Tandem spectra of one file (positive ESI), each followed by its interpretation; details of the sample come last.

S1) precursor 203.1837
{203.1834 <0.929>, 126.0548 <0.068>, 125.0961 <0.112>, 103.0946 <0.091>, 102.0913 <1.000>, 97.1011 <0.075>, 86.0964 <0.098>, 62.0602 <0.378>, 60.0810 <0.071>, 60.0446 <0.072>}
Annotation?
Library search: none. No formula scored well. Observed at 25 s.

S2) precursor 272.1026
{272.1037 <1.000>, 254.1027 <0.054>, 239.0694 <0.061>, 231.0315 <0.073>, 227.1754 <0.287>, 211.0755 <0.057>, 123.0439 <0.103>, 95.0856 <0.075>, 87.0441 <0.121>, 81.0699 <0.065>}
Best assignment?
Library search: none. No formula scored well. By mass alone: 123.0439 C7H7O2+, 95.0856 C7H11+, 87.0441 C4H7O2+, 81.0699 C6H9+. Observed at 37 s.

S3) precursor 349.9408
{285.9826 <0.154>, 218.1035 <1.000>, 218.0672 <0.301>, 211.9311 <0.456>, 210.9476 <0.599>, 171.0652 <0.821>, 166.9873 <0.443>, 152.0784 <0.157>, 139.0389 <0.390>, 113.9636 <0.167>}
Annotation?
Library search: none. No formula scored well. By mass alone: 139.0389 C7H7O3+. Observed at 38 s.

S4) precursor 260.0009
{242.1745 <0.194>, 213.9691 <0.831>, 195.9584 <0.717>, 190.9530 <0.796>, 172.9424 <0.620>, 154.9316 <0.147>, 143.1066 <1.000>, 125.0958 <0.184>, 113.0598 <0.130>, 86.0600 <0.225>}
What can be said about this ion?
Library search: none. No formula scored well. Observed at 98 s.

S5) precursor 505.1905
{307.1185 <0.315>, 289.1078 <0.449>, 209.0810 <0.355> [C11H13O4+], 199.0964 <0.318> [C10H15O4+], 181.0859 <0.646> [C10H13O3+], 163.0601 <0.448> [C6H11O5+], 145.0496 <0.872> [C6H9O4+], 127.0388 <1.000> [C6H7O3+], 103.0389 <0.970> [C4H7O3+], 85.0284 <0.657> [C4H5O2+]}
What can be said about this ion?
Ion C22H33O13+, likely [M+H]+ of C22H32O13; structure open. Confidence 0.89. Observed at 159 s.

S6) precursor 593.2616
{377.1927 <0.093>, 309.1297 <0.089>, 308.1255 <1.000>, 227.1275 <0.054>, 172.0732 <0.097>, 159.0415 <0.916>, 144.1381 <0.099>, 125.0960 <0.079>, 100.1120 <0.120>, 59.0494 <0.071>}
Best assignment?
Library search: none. Candidate ion formulas, none certain: C34H38N2NaO6+, score 0.10. By mass alone: 144.1381 C8H18NO+, 125.0960 C8H13O+, 100.1120 C6H14N+, 59.0494 C3H7O+. Observed at 314 s.

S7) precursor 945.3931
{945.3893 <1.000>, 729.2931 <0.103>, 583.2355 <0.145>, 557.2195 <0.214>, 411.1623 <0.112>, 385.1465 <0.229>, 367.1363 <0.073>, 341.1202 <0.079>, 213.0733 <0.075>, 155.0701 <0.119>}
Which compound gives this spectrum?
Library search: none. No formula scored well. By mass alone: 155.0701 C8H11O3+. Observed at 334 s.

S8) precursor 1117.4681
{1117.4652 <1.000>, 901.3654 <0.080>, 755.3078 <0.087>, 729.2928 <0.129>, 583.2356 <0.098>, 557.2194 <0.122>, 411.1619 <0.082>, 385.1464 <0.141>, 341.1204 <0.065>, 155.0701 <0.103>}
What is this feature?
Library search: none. No formula scored well. By mass alone: 155.0701 C8H11O3+. Observed at 354 s.

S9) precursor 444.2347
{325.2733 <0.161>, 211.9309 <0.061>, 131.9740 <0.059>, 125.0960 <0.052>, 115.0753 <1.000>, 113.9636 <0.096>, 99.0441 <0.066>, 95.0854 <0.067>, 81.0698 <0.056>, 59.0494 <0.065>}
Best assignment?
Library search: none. Candidate ion formulas, none certain: C21H38N3O3S2+, score 0.19. By mass alone: 125.0960 C8H13O+, 115.0753 C6H11O2+, 99.0441 C5H7O2+, 95.0854 C7H11+, 81.0698 C6H9+, 59.0494 C3H7O+. Observed at 364 s.

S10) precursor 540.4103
{540.4103 <0.062> [precursor], 228.2037 <0.072>, 227.2003 <1.000> [C14H27O2+], 133.0858 <0.085> [C6H13O3+], 103.0753 <0.103> [C5H11O2+], 89.0596 <0.125> [C4H9O2+], 85.1011 <0.042> [C6H13+], 71.0855 <0.058> [C5H11+], 59.0494 <0.111> [C3H7O+], 57.0701 <0.048> [C4H9+]}
Which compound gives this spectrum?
Tentatively CCCCCCCCCCCC(=O)OCCOCCOCCOCCOCCOCCOCCOC or a related isomer (C27H54O9, [M+NH4]+). Class: Fatty Acyls. Confidence 0.69. Observed at 449 s.
Chance of each structure for C27H54O9 [M+NH4]+: CCCCCCCCCCCC(=O)OCCOCCOCCOCCOCCOCCOCCOC 0.69; none of these 0.31

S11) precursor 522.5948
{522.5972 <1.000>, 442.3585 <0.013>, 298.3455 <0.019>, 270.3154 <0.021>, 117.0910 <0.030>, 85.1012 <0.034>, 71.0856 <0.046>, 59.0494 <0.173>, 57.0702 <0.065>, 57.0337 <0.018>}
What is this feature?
Ion C36H76N+, likely [M+H]+ of C36H75N; structure open. Observed at 572 s.

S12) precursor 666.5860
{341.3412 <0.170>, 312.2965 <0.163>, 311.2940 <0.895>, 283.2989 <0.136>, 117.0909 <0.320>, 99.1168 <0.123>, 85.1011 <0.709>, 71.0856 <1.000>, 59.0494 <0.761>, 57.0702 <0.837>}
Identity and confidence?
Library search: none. No formula scored well. By mass alone: 117.0909 C6H13O2+, 99.1168 C7H15+, 85.1011 C6H13+, 71.0856 C5H11+, 59.0494 C3H7O+, 57.0702 C4H9+. Observed at 644 s.

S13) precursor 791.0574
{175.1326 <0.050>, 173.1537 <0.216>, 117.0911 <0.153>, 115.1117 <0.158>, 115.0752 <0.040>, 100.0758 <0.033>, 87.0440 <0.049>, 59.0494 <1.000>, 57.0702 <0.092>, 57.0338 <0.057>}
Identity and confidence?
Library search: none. No formula scored well. By mass alone: 173.1537 C10H21O2+, 117.0911 C6H13O2+, 115.1117 C7H15O+, 59.0494 C3H7O+, 57.0702 C4H9+, 57.0338 C3H5O+. Observed at 667 s.

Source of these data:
Source given for the study: built environment
Acquired on: Q Exactive
Surface location: floor_addIfOfficeOrLab
Material: metal surface swab
Extract: 50% ethanol
Method: C18 positive ESI Q Exactive Plus
Setting: teaching building
Data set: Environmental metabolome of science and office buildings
Keywords: built environment
